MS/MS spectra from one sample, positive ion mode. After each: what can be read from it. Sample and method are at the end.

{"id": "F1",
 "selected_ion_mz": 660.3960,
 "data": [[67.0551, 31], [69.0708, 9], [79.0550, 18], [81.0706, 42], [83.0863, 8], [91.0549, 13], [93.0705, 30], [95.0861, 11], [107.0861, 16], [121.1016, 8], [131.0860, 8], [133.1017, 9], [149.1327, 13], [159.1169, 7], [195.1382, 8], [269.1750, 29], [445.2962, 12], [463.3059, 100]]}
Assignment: Likely formula C33H54O12 ([M+NH4]+, ion C33H58NO12+). Confidence 0.81. CE 27.5.

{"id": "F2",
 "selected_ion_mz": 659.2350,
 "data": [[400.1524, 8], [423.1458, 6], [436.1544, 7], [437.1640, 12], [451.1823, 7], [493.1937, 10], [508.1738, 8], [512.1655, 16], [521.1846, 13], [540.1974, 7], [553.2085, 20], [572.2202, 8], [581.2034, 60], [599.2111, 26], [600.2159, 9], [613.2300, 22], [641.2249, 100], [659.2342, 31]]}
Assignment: Mass differences fit H2O to 641.2249, CH2O2 to 613.2300. Likely Cc1c(CCC(=O)O)c2cc3[nH]c(cc4nc(cc5nc(cc1[nH]2)C(=O)C5(C)CC(=O)O)C(=O)C4(C)CC(=O)O)c(C)c3CCC(=O)O (C34H34N4O10, [M+H]+). Likely class: Tetrapyrroles and derivatives. Confidence 0.73. CE 27.5.
Ranked candidates for C34H34N4O10 [M+H]+: Cc1c(CCC(=O)O)c2cc3[nH]c(cc4nc(cc5nc(cc1[nH]2)C(=O)C5(C)CC(=O)O)C(=O)C4(C)CC(=O)O)c(C)c3CCC(=O)O, p=0.73; something else, p=0.27

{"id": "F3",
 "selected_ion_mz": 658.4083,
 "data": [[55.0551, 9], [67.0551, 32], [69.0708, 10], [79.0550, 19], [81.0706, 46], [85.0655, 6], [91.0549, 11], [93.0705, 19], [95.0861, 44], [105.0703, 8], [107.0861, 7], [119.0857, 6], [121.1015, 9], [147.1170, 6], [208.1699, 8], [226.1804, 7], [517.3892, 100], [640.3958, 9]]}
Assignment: Mass differences fit C2H8NO4P to 517.3892. Ion formula probably C34H61NO9P+. Confidence 0.55. CE 27.5.

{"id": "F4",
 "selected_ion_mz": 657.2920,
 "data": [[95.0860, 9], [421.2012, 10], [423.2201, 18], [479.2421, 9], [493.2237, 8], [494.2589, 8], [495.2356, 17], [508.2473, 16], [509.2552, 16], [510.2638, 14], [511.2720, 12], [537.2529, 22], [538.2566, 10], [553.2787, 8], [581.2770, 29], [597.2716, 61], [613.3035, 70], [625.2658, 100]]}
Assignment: Mass differences fit CH4O to 625.2658, CO2 to 613.3035, C2H4O2 to 597.2716. Likely formula C36H40N4O8 ([M+H]+, ion C36H41N4O8+). Confidence 0.90. CE 27.5.

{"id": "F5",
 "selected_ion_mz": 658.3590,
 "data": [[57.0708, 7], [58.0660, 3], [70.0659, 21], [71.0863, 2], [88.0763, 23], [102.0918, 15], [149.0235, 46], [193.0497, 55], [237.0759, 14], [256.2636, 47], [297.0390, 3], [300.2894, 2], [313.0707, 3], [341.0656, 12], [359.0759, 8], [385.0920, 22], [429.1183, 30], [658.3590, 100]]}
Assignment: Fragments with one fitting formula: 102.0918 C5H12NO+, 88.0763 C4H10NO+, 70.0659 C4H8N+. Commonly read as 70.0659 (proline immonium), though other structures fit. Ranked ion formulas (unconfirmed): C36H52NO10+ (score 0.59, explains 89%). CE 27.5.

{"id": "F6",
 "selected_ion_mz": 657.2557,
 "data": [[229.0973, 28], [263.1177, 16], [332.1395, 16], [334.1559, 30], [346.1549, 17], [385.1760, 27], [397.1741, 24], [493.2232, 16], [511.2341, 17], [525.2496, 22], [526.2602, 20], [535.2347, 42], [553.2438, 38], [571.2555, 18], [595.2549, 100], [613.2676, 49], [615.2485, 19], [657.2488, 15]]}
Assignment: Mass differences fit CO2 to 613.2676, C3H2O3 to 571.2555. Ranked ion formulas (unconfirmed): C35H37N4O9+ (score 0.35, explains 96%). CE 27.5.

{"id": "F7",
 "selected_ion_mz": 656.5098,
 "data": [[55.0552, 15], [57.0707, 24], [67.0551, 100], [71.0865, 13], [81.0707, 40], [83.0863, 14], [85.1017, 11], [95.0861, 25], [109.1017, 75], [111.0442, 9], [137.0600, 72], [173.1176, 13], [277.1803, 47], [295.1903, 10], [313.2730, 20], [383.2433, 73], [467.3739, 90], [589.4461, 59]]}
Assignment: Likely formula C37H66O8 ([M+NH4]+, ion C37H70NO8+). Likely class: Glycerolipids. Confidence 0.87. CE 27.5.

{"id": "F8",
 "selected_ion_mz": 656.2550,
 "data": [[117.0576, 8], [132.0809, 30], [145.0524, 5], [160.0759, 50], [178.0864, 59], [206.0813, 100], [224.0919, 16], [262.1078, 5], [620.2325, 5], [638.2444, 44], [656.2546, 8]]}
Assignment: Mass differences fit H2O to 638.2444. Likely formula C30H41NO15 ([M+H]+, ion C30H42NO15+). Confidence 0.76. CE 27.5.

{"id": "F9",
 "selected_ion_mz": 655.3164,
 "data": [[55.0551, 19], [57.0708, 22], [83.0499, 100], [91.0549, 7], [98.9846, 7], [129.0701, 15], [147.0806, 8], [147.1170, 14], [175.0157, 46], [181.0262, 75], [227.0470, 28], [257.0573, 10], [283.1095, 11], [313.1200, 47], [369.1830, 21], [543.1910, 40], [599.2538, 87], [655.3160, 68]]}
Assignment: Mass differences fit C4H8 to 599.2538. Ion formula probably C33H53O9P2+. Confidence 0.66. CE 27.5.
Ranked candidates for C33H52O9P2 [M+H]+: CC(C)(C)c1ccc(OP(=O)(O)OCC2(CO)COP(=O)(Oc3ccc(C(C)(C)C)cc3C(C)(C)C)OC2)c(C(C)(C)C)c1 (in silico), p=0.13; something else, p=0.87

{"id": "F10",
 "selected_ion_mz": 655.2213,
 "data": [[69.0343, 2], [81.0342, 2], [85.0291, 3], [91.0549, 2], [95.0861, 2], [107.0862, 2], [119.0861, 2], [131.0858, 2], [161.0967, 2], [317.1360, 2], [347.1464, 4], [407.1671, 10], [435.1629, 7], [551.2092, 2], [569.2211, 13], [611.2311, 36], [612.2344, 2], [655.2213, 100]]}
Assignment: Mass differences fit CO2 to 611.2311, C3H2O3 to 569.2211. Assigned ions: 611.2311 C27H40NaO14+, 569.2211 C25H38NaO13+, 435.1629 C20H28NaO9+. Ion formula probably C28H40NaO16+. Confidence 0.88. CE 27.5.

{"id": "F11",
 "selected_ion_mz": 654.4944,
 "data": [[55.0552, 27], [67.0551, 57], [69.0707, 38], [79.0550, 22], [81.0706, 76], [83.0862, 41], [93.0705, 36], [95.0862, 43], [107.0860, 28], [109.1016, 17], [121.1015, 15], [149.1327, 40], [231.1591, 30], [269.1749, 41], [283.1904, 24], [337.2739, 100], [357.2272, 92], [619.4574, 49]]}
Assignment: Mass differences fit H2O + NH3 to 619.4574. Ion formula probably C37H68NO8+. Confidence 0.59. CE 27.5.

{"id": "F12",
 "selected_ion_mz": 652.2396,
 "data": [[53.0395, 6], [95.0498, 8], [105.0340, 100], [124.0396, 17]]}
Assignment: Ion formula probably C34H38NO12+. Confidence 0.61. CE 27.5.

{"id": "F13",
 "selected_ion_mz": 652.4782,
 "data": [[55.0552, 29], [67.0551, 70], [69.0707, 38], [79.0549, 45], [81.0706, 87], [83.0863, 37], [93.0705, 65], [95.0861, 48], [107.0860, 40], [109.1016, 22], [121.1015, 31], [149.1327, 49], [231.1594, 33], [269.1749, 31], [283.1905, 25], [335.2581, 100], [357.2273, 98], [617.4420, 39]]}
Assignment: Mass differences fit H2O + NH3 to 617.4420. Fragments: 357.2273 C19H33O6+, 335.2581 C21H35O3+, 81.0706 C6H9+, 67.0551 C5H7+. Ion formula probably C37H66NO8+. Confidence 0.81. CE 27.5.

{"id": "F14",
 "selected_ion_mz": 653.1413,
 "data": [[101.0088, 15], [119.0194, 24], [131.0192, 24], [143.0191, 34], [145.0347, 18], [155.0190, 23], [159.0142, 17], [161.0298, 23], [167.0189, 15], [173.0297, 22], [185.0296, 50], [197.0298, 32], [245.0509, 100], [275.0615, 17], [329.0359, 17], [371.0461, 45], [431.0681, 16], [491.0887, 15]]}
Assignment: Mass differences fit C6H10O5 to 491.0887, C12H20O10 to 329.0359. CE 27.5.

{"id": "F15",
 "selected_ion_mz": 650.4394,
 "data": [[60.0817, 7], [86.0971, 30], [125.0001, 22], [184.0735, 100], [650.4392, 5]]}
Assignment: Probably PC 25:1;O, C33H65NO9P, as [M]+. Confidence 0.70. CE 27.5.

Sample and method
Organism listed for the study: Euonymus alatus
MS platform: Q Exactive
Dataset: Reference metabolome of Euonymus alatus, several tissues, redundant spectra removed
